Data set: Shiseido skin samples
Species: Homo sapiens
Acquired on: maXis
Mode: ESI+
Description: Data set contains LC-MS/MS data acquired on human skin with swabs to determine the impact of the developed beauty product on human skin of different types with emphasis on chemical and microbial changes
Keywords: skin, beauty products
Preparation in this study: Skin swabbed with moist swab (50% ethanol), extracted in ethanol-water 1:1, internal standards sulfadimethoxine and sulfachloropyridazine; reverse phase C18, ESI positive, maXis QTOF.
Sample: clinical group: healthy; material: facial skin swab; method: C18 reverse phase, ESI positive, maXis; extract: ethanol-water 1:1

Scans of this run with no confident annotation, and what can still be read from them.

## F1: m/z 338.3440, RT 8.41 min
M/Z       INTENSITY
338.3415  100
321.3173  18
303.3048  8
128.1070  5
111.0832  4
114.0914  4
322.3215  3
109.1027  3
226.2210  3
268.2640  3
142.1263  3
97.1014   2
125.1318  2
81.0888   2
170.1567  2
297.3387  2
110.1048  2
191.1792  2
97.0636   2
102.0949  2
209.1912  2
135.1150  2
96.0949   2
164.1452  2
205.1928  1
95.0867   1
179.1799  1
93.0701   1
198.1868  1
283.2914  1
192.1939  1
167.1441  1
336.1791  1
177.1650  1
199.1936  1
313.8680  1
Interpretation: The ion is C22H44NO+. Confidence 0.93.
Peak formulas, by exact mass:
  338.3415: C22H44NO+ (precursor)
  321.3173: C22H41O+ (NH3 lost)
  303.3048: C22H39+ (H2O + NH3 lost)
  268.2640: C17H34NO+ (C5H10 lost)
  209.1912: C14H25O+
  198.1868: C12H24NO+
  179.1799: C13H23+
  177.1650: C13H21+
  167.1441: C11H19O+
  164.1452: C11H18N+
  128.1070: C7H14NO+
  125.1318: C9H17+
  114.0914: C6H12NO+
  109.1027: C8H13+
  97.1014: C7H13+
  97.0636: C6H9O+
  95.0867: C7H11+
  93.0701: C7H9+

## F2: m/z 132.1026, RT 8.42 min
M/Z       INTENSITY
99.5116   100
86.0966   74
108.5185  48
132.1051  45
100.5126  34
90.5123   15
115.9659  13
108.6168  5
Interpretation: Likely formula C6H13NO2 ([M+H]+, ion C6H14NO2+). Much of the strong signal is not assigned to this ion.

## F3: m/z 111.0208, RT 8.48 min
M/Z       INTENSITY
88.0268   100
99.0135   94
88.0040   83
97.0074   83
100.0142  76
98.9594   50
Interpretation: Best ion formula, uncertain: C2H8O3P+. A better scan would help confirm this. Much of the strong signal is not assigned to this ion.

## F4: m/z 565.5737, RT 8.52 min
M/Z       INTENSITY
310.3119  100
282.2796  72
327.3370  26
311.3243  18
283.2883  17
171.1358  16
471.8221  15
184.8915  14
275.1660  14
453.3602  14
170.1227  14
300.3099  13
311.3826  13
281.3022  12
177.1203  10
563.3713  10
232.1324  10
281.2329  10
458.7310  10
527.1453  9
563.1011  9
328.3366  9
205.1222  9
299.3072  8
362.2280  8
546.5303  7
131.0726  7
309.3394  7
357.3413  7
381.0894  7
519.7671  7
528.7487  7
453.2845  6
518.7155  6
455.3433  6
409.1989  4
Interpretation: Tentatively N-[2-(hexadecanoylamino)ethyl]octadecanamide, CCCCCCCCCCCCCCCCCC(=O)NCCNC(=O)CCCCCCCCCCCCCCC or a related isomer (C36H72N2O2, [M+H]+). A better scan would help confirm this. Confidence 0.65.
Peak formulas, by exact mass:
  327.3370: C20H43N2O+
  310.3119: C20H40NO+
  299.3072: C18H39N2O+
  282.2796: C18H36NO+
Possible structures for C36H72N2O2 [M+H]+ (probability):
  N-[2-(hexadecanoylamino)ethyl]octadecanamide, CCCCCCCCCCCCCCCCCC(=O)NCCNC(=O)CCCCCCCCCCCCCCC 65%
  not listed 35%

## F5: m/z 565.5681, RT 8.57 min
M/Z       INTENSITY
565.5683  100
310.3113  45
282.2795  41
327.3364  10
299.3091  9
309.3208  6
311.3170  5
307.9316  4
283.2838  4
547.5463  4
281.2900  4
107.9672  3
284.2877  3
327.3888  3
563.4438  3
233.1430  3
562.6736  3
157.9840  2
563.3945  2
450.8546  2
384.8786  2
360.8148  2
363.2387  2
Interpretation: Likely N-[2-(hexadecanoylamino)ethyl]octadecanamide, CCCCCCCCCCCCCCCCCC(=O)NCCNC(=O)CCCCCCCCCCCCCCC or a close isomer (C36H72N2O2, [M+H]+). Class: Fatty Acyls. A better scan would help confirm this. Confidence 0.74.
Peak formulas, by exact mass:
  565.5683: C36H73N2O2+ (precursor)
  327.3364: C20H43N2O+
  310.3113: C20H40NO+
  299.3091: C18H39N2O+
  282.2795: C18H36NO+
Possible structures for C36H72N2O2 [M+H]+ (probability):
  N-[2-(hexadecanoylamino)ethyl]octadecanamide, CCCCCCCCCCCCCCCCCC(=O)NCCNC(=O)CCCCCCCCCCCCCCC 74%
  not listed 26%

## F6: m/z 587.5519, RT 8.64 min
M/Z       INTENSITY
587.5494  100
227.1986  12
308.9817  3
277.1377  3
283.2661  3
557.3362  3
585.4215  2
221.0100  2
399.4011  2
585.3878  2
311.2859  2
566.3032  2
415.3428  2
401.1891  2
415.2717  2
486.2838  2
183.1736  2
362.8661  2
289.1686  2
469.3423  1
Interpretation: Best ion formula, uncertain: C36H72N2NaO2+. Another ion of the same compound would help confirm this.

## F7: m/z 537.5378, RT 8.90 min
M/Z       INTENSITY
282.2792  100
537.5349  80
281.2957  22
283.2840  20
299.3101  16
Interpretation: Tentatively N-[2-(hexadecanoylamino)ethyl]hexadecanamide, CCCCCCCCCCCCCCCC(=O)NCCNC(=O)CCCCCCCCCCCCCCC or a related isomer (C34H68N2O2, [M+H]+). Class: Fatty Acyls. Confidence 0.68.
Peak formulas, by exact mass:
  537.5349: C34H69N2O2+ (precursor)
  282.2792: C18H36NO+
  281.2957: C18H37N2+
Possible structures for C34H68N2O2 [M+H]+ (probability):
  N-[2-(hexadecanoylamino)ethyl]hexadecanamide, CCCCCCCCCCCCCCCC(=O)NCCNC(=O)CCCCCCCCCCCCCCC 68%
  not listed 32%

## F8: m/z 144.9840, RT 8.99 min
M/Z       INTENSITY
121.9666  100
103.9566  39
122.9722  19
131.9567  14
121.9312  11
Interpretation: Best ion formula, uncertain: C5H2N2NaS+. A better scan would help confirm this. Much of the strong signal is not assigned to this ion.
